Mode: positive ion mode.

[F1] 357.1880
69.069:20
73.028:15 <C3H5O2+>
95.998:9
153.125:15 <C8H18NaO+>
185.153:33 <C11H21O2+>
221.156:8
269.136:15 <C12H22NaO5+>
294.872:10
297.168:100 <C14H26NaO5+>
297.851:8
298.168:15
327.177:60 <C15H28NaO6+>
328.183:11
330.210:10
338.873:6
339.834:9
340.192:8
357.189:69 <C16H30NaO7+ (precursor)>
Best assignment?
Ion formula probably C16H30NaO7+. Observed at 180 s.

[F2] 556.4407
57.071:13
71.084:100 <C5H11+>
89.062:8
177.132:25
391.877:5
427.199:2
457.059:11
Best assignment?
Tentatively Octaethylene glycol monododecyl ether, CCCCCCCCCCCCOCCOCCOCCOCCOCCOCCOCCOCCO or a related isomer (C28H58O9, [M+NH4]+). Class: Organooxygen compounds. This scan alone may not settle the call. Observed at 180 s.
Candidates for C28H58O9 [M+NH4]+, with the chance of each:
Octaethylene glycol monododecyl ether, CCCCCCCCCCCCOCCOCCOCCOCCOCCOCCOCCOCCO 70%
CCCCCCCOCCOCCOCCOCCOCCOCCOCCOCCOCCCCC 5%
something else 25%

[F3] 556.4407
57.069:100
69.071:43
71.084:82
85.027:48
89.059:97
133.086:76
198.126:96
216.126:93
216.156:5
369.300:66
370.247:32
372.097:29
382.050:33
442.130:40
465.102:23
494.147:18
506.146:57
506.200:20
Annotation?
C28H62NO9+; most likely C28H58O9 as [M+NH4]+. No structure assigned. Much of the strong signal is not assigned to this ion. Observed at 180 s.

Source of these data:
Organism: Tunicata
Acquired on: 6545 Q-TOF LC/MS
Study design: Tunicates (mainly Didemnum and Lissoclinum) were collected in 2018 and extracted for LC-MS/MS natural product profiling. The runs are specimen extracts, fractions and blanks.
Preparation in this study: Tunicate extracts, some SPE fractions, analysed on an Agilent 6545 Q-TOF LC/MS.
Material: tunicate
Method: Agilent 6545 Q-TOF LC/MS
Study: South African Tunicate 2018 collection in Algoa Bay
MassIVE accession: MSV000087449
